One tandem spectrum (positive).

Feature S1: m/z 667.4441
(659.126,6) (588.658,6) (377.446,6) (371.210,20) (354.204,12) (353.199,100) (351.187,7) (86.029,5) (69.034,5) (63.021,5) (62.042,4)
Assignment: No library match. Ranked ion formulas (unconfirmed): C36H64N2O7P+, score 0.14. Retention 322 s.

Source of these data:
Organism or sample type: Homo sapiens
Acquired on: Q Exactive
Preparation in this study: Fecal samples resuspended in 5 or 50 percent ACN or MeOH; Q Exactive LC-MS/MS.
Sample metadata: extract: 5% methanol; material: feces
Title: Fecal characterization test dataset
